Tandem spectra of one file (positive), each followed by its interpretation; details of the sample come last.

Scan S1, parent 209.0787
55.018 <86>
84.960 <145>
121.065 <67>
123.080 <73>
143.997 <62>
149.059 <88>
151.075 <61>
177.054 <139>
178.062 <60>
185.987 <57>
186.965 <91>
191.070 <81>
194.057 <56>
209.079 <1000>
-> Low-mass fragments fit 123.080 C8H11O+, 55.018 C3H3O+. Eluted at 119 s.

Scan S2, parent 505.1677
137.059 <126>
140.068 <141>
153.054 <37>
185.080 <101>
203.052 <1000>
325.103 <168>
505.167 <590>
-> Tentatively Hovetrichoside A, COc1cc(C(CO)C(OC2OC(CO)C(O)C(O)C2O)c2ccc(O)c(OC)c2)ccc1O or a related isomer (C23H30O11, [M+Na]+). Estimated probability 0.60. Eluted at 116 s.
Chance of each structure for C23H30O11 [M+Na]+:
0.60 Hovetrichoside A, COc1cc(C(CO)C(OC2OC(CO)C(O)C(O)C2O)c2ccc(O)c(OC)c2)ccc1O
0.40 not listed
Peak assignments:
137.059 C8H9O2+
185.080 C9H13O4+
203.052 C6H12NaO6+
325.103 C17H18NaO5+
505.167 precursor

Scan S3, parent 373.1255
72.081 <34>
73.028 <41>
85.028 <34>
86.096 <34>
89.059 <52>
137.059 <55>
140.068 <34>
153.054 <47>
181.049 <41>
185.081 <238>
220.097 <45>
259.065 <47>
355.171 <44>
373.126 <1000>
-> Low-mass fragments fit 153.054 C8H9O3+, 89.059 C4H9O2+, 86.096 C5H12N+, 85.028 C4H5O2+, 73.028 C3H5O2+, 72.081 C4H10N+. Commonly read as 89.059 (polyethylene glycol unit), though other structures fit. Eluted at 112 s.

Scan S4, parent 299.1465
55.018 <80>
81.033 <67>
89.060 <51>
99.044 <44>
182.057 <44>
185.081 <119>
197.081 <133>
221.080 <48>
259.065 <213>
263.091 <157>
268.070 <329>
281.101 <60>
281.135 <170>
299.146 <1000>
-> Tentative composition C13H24NaO6+. Eluted at 111 s.

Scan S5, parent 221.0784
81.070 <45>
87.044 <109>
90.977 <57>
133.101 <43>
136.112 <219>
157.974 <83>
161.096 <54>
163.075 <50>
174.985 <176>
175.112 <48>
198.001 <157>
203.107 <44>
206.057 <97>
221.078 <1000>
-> Ion C10H14NaO4+, likely [M+Na]+ of C10H14O4; structure open. Eluted at 118 s.

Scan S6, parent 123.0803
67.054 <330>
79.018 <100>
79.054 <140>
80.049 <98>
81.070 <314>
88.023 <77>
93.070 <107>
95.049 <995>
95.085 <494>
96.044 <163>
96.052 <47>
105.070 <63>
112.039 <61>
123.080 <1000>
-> Ion C8H11O+, likely [M+H]+ of C8H10O; structure open. Estimated probability 0.85. Eluted at 116 s.
Chance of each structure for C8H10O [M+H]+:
0.06 4-Ethylphenol, CCc1ccc(O)cc1
0.03 2-Phenylethanol, OCCc1ccccc1
0.03 2-Ethylphenol, CCc1ccccc1O
0.88 not listed
Peak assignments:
67.054 C5H7+
79.018 C5H3O+
79.054 C6H7+
81.070 C6H9+
93.070 C7H9+
95.049 C6H7O+
95.085 C7H11+
105.070 C8H9+
123.080 precursor

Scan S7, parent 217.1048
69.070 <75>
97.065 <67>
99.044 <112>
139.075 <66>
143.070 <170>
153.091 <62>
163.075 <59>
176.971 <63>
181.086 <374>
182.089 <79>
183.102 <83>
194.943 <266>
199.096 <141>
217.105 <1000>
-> Tentative composition C9H14N4NaO+. This scan alone may not settle the call. Eluted at 118 s.

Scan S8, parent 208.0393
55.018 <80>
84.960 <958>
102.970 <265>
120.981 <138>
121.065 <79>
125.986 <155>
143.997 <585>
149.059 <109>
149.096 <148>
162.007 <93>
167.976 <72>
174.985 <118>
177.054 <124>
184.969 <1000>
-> Low-mass fragments fit 55.018 C3H3O+. Eluted at 113 s.

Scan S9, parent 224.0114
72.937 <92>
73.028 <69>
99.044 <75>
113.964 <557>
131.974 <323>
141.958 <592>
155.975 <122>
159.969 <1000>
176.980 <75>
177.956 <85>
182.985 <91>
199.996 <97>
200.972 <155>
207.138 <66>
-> Likely iron adduct ion: FeC7H10N3O2+. Estimated probability 0.86. Eluted at 118 s.

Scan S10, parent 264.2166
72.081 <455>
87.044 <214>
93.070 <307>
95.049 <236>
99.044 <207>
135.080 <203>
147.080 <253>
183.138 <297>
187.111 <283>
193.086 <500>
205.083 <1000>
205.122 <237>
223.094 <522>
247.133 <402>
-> Tentative composition C13H30NO4+. The call may need more than this one scan. Eluted at 117 s.

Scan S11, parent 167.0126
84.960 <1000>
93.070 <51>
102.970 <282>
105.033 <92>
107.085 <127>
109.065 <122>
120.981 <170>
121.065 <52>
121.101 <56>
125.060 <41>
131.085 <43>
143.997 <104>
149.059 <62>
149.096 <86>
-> Likely inorganic or metal-containing ion. This scan alone may not settle the call. Estimated probability 0.78. Eluted at 117 s.

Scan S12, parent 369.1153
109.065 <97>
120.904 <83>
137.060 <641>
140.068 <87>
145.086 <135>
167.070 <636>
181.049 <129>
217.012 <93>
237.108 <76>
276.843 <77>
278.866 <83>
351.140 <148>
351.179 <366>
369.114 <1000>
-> Tentative composition C15H22NaO9+. This scan alone may not settle the call. Estimated probability 0.77. Eluted at 122 s.
Chance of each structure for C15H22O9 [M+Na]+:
0.09 Deutzioside, CC1=COC(OC2OC(CO)C(O)C(O)C2O)C2C3OC3C(O)C12
0.04 CC(=O)OCC1OC(OC(C)=O)C2OC(C)(C)OC2C1OC(C)=O
0.87 not listed
Peak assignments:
109.065 C7H9O+
137.060 C8H9O2+
145.086 C7H13O3+
167.070 C9H11O3+
181.049 C9H9O4+
369.114 precursor

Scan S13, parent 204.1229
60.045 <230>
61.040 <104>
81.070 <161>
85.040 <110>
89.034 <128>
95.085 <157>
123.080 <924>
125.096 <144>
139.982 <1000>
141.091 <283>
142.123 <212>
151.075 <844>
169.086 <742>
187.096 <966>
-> Ion formula C9H18NO4+; adduct and structure open. Estimated probability 1.00. Eluted at 121 s.
Peak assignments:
81.070 C6H9+
95.085 C7H11+
123.080 C8H11O+
125.096 C8H13O+
141.091 C8H13O2+
151.075 C9H11O2+
169.086 C9H13O3+
187.096 C9H15O4+

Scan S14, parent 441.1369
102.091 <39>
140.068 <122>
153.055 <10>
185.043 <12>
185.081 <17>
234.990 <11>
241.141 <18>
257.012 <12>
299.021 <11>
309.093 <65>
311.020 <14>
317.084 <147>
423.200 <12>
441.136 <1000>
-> Low-mass fragments fit 153.055 C8H9O3+, 102.091 C5H12NO+. Eluted at 116 s.

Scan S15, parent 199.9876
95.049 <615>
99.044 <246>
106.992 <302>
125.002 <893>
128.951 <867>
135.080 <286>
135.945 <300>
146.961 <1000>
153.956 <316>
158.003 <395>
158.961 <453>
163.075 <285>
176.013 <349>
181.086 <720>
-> Likely iron adduct ion: FeC5H8N2O3+. Estimated probability 0.95. Eluted at 116 s.

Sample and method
Source given for the study: built environment
Mass spectrometer: Q Exactive
Extract: 50% ethanol
Material: metal surface swab
Method: C18 positive ESI Q Exactive Plus
Setting: teaching building
Surface location: door_handle_labOrOffice
Dataset: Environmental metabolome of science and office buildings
Tags: built environment
Repository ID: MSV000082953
